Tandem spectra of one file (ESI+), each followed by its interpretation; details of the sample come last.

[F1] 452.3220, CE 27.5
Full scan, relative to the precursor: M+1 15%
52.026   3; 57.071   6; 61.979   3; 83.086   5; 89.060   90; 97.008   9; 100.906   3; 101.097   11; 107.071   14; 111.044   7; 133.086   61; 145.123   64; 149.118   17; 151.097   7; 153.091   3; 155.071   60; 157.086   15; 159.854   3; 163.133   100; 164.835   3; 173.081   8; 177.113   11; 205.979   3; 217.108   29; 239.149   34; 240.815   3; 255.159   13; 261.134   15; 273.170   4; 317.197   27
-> [M+NH4]+ of C22H42O8, probably Bis[2-(2-butoxyethoxy)ethyl] hexandioate, CCCCOCCOCCOC(=O)CCCCC(=O)OCCOCCOCCCC. Estimated probability 0.72. Retention time: 20.4 min.
Peak formulas, by exact mass: 57.071 = C4H9+; 83.086 = C6H11+; 89.060 = C4H9O2+; 101.097 = C6H13O+; 107.071 = C4H11O3+; 111.044 = C6H7O2+; 133.086 = C6H13O3+; 145.123 = C8H17O2+; 149.118 = C7H17O3+; 151.097 = C6H15O4+; 155.071 = C8H11O3+; 157.086 = C8H13O3+; 163.133 = C8H19O3+; 173.081 = C8H13O4+; 177.113 = C8H17O4+; 217.108 = C10H17O5+; 239.149 = C10H23O6+
Possible structures for C22H42O8 [M+NH4]+ (probability): Bis[2-(2-butoxyethoxy)ethyl] hexandioate, CCCCOCCOCCOC(=O)CCCCC(=O)OCCOCCOCCCC 72%; something else 28%

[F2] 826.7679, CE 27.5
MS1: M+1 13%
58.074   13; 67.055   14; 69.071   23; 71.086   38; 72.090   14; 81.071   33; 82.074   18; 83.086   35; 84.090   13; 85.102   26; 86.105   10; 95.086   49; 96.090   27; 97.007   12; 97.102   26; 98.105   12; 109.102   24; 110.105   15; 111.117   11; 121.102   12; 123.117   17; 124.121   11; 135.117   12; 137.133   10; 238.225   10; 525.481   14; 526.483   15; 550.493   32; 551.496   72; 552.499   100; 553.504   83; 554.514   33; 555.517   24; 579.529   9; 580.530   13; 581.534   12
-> Low-mass fragments fit 137.133 C10H17+, 135.117 C10H15+, 123.117 C9H15+, 121.102 C9H13+, 111.117 C8H15+, 109.102 C8H13+, 97.102 C7H13+, 95.086 C7H11+, 85.102 C6H13+, 83.086 C6H11+, 81.071 C6H9+, 71.086 C5H11+, 69.071 C5H9+, 67.055 C5H7+. No confident formula. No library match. Retention time: 20.5 min.

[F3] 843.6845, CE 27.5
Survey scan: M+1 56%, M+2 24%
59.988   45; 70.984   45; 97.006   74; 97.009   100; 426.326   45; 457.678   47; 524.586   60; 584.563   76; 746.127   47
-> Tentative composition C51H96KO6+. Another ion of the same compound would help confirm this. Much of the strong signal is not assigned to this ion. Retention time: 20.5 min.

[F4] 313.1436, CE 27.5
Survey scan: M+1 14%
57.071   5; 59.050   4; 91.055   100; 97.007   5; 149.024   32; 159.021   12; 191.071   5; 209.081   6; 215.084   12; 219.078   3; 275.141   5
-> Likely Benzyl butyl phthalate, CCCCOC(=O)c1ccccc1C(=O)OCc1ccccc1 or a close isomer (C19H20O4, [M+H]+). Class: Benzene and substituted derivatives. Estimated probability 0.83. Retention time: 20.5 min.
Peak formulas, by exact mass: 57.071 = C4H9+; 59.050 = C3H7O+; 91.055 = C7H7+; 149.024 = C8H5O3+; 191.071 = C11H11O3+; 209.081 = C11H13O4+
Possible structures for C19H20O4 [M+H]+ (probability): Benzyl butyl phthalate, CCCCOC(=O)c1ccccc1C(=O)OCc1ccccc1 83%; something else 17%

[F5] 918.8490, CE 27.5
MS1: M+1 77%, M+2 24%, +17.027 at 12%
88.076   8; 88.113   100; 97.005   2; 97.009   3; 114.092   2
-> Low-mass fragments fit 88.113 C5H14N+, 88.076 C4H10NO+. No confident formula. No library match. Retention time: 20.5 min.

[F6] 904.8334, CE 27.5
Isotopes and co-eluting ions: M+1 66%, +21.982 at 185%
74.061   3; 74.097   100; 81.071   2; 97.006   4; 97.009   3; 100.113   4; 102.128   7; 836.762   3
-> Tentative composition C57H110NO6+. Estimated probability 0.83. Retention time: 20.5 min.

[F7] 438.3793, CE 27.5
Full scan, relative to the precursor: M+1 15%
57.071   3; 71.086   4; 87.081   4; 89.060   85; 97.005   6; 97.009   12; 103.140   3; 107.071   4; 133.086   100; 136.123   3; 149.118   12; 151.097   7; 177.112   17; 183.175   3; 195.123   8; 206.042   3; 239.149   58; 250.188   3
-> Likely formula C23H48O6 ([M+NH4]+, ion C23H52NO6+). Class: Organooxygen compounds. Estimated probability 0.88. Retention time: 20.5 min.
Peak formulas, by exact mass: 87.081 = C5H11O+; 107.071 = C4H11O3+; 149.118 = C7H17O3+; 151.097 = C6H15O4+; 195.123 = C8H19O5+; 239.149 = C10H23O6+
Possible structures for C23H48O6 [M+NH4]+ (probability): 2-[2-[2-[2-(2-tridecoxyethoxy)ethoxy]ethoxy]ethoxy]ethanol, CCCCCCCCCCCCCOCCOCCOCCOCCOCCO 13%; CCCCCCCCCCCC(C)OCCOCCOCCOCCOCCO (in silico) 8%; CCCCCCCC(CCCCC)OCCOCCOCCOCCOCCO 3%; something else 76%

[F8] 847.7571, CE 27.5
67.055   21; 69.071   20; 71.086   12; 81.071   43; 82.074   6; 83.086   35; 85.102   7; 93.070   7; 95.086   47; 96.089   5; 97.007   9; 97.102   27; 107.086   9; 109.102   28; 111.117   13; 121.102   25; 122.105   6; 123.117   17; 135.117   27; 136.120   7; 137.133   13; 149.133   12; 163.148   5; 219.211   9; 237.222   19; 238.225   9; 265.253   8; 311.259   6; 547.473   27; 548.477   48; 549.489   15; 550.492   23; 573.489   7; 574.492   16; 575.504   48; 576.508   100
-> Composition C53H100NO6+; not identified further. Class: Glycerolipids. What was isolated is the M+1 isotope of that ion. Estimated probability 0.98. Retention time: 20.6 min.

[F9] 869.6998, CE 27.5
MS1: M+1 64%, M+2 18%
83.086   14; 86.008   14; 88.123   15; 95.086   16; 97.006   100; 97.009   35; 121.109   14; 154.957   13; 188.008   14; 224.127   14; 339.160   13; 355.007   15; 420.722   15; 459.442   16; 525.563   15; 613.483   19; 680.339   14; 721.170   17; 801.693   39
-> Tentative composition C53H98KO6+. Retention time: 20.6 min.
Peak formulas, by exact mass: 83.086 = C6H11+; 95.086 = C7H11+; 97.006 = C3H6KO+; 459.442 = C28H59O4+; 525.563 = C35H73O2+; 613.483 = C34H70KO6+

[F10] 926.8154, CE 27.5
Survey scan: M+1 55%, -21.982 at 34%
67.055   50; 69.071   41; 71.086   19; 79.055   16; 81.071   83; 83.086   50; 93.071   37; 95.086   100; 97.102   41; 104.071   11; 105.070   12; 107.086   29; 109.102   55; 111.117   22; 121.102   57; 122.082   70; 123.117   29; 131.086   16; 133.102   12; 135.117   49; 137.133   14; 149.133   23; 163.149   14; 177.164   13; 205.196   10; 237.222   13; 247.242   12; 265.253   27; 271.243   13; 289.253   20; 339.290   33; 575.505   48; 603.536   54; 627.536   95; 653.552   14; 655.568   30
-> Tentative composition C57H109NNaO6+. Another ion of the same compound would help confirm this. Estimated probability 0.81. Retention time: 20.6 min.
Peak formulas, by exact mass: 67.055 = C5H7+; 69.071 = C5H9+; 71.086 = C5H11+; 79.055 = C6H7+; 81.071 = C6H9+; 83.086 = C6H11+; 93.071 = C7H9+; 95.086 = C7H11+; 97.102 = C7H13+; 104.071 = C4H10NO2+; 105.070 = C8H9+; 107.086 = C8H11+; 109.102 = C8H13+; 111.117 = C8H15+; 121.102 = C9H13+; 122.082 = C4H12NO3+; 123.117 = C9H15+; 131.086 = C10H11+; 133.102 = C10H13+; 135.117 = C10H15+; 137.133 = C10H17+; 149.133 = C11H17+; 163.149 = C12H19+; 177.164 = C13H21+; 205.196 = C15H25+; 237.222 = C16H29O+; 247.242 = C18H31+; 265.253 = C18H33O+; 271.243 = C20H31+; 289.253 = C20H33O+; 627.536 = C39H72NaO4+; 653.552 = C41H74NaO4+; 655.568 = C41H76NaO4+

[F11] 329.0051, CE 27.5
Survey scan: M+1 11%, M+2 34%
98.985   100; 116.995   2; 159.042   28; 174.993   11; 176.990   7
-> Tentative composition C9H19Cl3O4P+. What was isolated is the M+2 isotope of that ion. Retention time: 20.6 min.

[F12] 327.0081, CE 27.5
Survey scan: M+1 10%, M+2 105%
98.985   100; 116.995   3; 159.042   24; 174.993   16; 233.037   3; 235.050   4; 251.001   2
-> Tentative composition C9H19Cl3O4P+. Retention time: 20.6 min.

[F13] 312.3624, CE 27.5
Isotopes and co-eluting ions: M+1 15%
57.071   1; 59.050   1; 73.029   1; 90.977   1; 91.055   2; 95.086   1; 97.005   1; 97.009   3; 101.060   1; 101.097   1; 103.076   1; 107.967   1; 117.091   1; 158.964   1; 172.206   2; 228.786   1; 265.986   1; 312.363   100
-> Tentative composition C21H46N+. This spectrum alone may not be enough to confirm it. Retention time: 20.6 min.

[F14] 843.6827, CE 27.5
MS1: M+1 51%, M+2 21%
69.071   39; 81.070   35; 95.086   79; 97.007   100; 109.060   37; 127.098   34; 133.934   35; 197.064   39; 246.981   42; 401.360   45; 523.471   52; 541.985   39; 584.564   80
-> Composition C51H96KO6+; not identified further. Another ion of the same compound would help confirm this. Retention time: 20.6 min.

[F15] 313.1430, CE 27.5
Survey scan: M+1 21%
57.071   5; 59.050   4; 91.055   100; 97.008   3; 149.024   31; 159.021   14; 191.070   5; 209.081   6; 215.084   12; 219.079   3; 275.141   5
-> Likely Benzyl butyl phthalate, CCCCOC(=O)c1ccccc1C(=O)OCc1ccccc1 or a close isomer (C19H20O4, [M+H]+). Class: Benzene and substituted derivatives. Estimated probability 0.83. Retention time: 20.6 min.
Peak formulas, by exact mass: 57.071 = C4H9+; 91.055 = C7H7+; 149.024 = C8H5O3+; 191.070 = C11H11O3+; 209.081 = C11H13O4+
Possible structures for C19H20O4 [M+H]+ (probability): Benzyl butyl phthalate, CCCCOC(=O)c1ccccc1C(=O)OCc1ccccc1 83%; something else 17%

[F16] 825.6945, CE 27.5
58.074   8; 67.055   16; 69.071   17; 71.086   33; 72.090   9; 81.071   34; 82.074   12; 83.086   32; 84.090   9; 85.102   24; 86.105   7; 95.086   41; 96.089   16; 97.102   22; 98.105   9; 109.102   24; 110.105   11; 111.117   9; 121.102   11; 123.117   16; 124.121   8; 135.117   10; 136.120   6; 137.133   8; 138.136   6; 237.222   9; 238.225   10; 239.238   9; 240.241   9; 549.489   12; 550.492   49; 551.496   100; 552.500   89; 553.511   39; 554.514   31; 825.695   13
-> Composition C51H94NaO6+; not identified further. Another ion of the same compound would help confirm this. The spectrum may be mixed. Retention time: 20.7 min.

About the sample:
Source: Homo sapiens
Instrument: Thermo Q Exactive Orbitrap
Preparation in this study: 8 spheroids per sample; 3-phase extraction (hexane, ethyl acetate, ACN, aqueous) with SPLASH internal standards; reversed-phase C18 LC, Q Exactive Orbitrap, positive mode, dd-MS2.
Material: Adipocyte spheroids
Strain: TERT-hWA
Method: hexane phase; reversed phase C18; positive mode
Extract: hexane phase
Time: day 12
Treatment: adipogenic differentiation cocktail
Dataset: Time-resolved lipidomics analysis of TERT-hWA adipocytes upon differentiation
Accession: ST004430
